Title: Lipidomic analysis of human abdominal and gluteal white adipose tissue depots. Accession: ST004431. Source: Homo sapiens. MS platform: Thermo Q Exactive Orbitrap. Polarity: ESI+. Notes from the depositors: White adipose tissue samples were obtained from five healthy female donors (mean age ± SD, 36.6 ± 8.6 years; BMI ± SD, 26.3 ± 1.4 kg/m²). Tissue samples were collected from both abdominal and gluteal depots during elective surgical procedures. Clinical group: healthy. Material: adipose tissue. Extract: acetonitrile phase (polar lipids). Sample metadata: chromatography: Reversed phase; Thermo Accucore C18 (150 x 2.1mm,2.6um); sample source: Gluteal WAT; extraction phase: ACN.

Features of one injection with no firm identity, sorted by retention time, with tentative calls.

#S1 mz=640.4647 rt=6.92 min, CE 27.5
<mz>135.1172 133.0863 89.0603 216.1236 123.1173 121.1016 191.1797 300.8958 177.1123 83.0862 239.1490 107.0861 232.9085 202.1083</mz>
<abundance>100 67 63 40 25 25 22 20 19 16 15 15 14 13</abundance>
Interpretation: Best ion formula, uncertain: C32H66NO11+. The call may need more than this one scan. Confidence 0.79. The spectrum may be mixed.
Assigned peaks: 83.0862: C6H11+; 89.0603: C4H9O2+; 107.0861: C8H11+; 121.1016: C9H13+; 123.1173: C9H15+; 133.0863: C6H13O3+; 135.1172: C10H15+; 177.1123: C8H17O4+; 191.1797: C14H23+; 202.1083: C9H16NO4+; 216.1236: C10H18NO4+; 239.1490: C10H23O6+

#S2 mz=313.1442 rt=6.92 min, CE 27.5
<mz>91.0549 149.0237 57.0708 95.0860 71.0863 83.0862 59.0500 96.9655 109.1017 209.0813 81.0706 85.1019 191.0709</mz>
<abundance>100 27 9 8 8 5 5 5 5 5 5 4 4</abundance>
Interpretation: [M+H]+ of C19H20O4; probably Benzyl butyl phthalate, CCCCOC(=O)c1ccccc1C(=O)OCc1ccccc1 or a near isomer. Confidence 0.89. The spectrum may be mixed.
Chance of each structure for C19H20O4 [M+H]+: Benzyl butyl phthalate, CCCCOC(=O)c1ccccc1C(=O)OCc1ccccc1 89%; other 11%
Assigned peaks: 57.0708: C4H9+; 59.0500: C3H7O+; 71.0863: C5H11+; 81.0706: C6H9+; 83.0862: C6H11+; 85.1019: C6H13+; 91.0549: C7H7+; 95.0860: C7H11+; 109.1017: C8H13+; 149.0237: C8H5O3+; 191.0709: C11H11O3+; 209.0813: C11H13O4+

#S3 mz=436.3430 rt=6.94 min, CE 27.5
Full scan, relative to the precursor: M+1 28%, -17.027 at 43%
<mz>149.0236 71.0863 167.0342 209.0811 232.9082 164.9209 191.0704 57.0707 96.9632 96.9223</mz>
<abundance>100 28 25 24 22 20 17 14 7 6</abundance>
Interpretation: [M+NH4]+ of C26H42O4; a weak lead is Diisononyl phthalate, CC(C)CCCCCCOC(=O)c1ccccc1C(=O)OCCCCCCC(C)C or something close to it. Class: Benzene and substituted derivatives. Confidence 0.68.
Chance of each structure for C26H42O4 [M+NH4]+: Diisononyl phthalate, CC(C)CCCCCCOC(=O)c1ccccc1C(=O)OCCCCCCC(C)C 27%; 3-O-pentadecyl 1-O-propyl benzene-1,3-dicarboxylate, CCCCCCCCCCCCCCCOC(=O)c1cccc(C(=O)OCCC)c1 3%; Dinonyl phthalate, CCCCCCCCCOC(=O)c1ccccc1C(=O)OCCCCCCCCC 3%; Octyl decyl phthalate, CCCCCCCCCCOC(=O)c1ccccc1C(=O)OCCCCCCCC 3%; other 64%
Assigned peaks: 57.0707: C4H9+; 71.0863: C5H11+; 149.0236: C8H5O3+; 167.0342: C8H7O4+; 191.0704: C11H11O3+; 209.0811: C11H13O4+

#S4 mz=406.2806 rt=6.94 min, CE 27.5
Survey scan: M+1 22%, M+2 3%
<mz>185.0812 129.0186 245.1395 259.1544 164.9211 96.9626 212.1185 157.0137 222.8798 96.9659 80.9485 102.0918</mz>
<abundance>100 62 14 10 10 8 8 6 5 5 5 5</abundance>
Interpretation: [M+NH4]+ of C20H36O7; a weak lead is CCCCCCOC(=O)C(O)(CC(=O)OCCCC)CC(=O)OCCCC or something close to it. Class: Carboxylic acids and derivatives. Confidence 0.52.
Chance of each structure for C20H36O7 [M+NH4]+: CCCCCCOC(=O)C(O)(CC(=O)OCCCC)CC(=O)OCCCC 41%; CCCCCCOC(=O)CC(O)(CC(=O)OCCCC)C(=O)OCCCC (in silico) 7%; other 52%
Assigned peaks: 129.0186: C5H5O4+; 157.0137: C6H5O5+; 185.0812: C9H13O4+; 245.1395: C12H21O5+; 259.1544: C13H23O5+

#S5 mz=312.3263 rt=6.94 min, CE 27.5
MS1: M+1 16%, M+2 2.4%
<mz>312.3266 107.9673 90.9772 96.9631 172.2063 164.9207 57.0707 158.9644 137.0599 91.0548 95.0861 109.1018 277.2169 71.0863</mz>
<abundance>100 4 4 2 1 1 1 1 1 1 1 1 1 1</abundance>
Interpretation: Low-mass fragments fit 172.2063 C11H26N+, 109.1018 C8H13+, 95.0861 C7H11+, 91.0548 C7H7+, 71.0863 C5H11+. Commonly read as 91.0548 (benzyl or tropylium), though other structures fit.

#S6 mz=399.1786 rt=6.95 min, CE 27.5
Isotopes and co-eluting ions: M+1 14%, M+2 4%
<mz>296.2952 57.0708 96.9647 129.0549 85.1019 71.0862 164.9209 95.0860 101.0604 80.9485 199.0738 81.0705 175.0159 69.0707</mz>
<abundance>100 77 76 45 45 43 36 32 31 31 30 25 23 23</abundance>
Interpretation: Composition C18H32KO7+; not identified further. Class: Carboxylic acids and derivatives. Another ion of the same compound would help confirm this. Confidence 0.97.
Assigned peaks: 57.0708: C4H9+; 69.0707: C5H9+; 71.0862: C5H11+; 81.0705: C6H9+; 85.1019: C6H13+; 95.0860: C7H11+; 101.0604: C5H9O2+; 129.0549: C6H9O3+; 175.0159: C8H8KO2+; 199.0738: C8H16KO3+

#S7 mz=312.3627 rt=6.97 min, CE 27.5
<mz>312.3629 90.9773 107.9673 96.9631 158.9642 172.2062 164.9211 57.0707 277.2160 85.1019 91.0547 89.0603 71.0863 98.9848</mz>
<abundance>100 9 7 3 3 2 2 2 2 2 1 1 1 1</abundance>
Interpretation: Low-mass fragments fit 172.2062 C11H26N+, 91.0547 C7H7+, 89.0603 C4H9O2+, 85.1019 C6H13+, 71.0863 C5H11+. Commonly read as 91.0547 (benzyl or tropylium), though other structures fit. The spectrum may be mixed.

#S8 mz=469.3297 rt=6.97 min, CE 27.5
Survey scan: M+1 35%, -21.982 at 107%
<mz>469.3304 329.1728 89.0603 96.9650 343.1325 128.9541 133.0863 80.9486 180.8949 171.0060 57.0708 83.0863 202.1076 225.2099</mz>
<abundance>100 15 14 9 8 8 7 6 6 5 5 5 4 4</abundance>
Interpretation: Best ion formula, uncertain: C28H46NaO4+. A better scan would help confirm this.
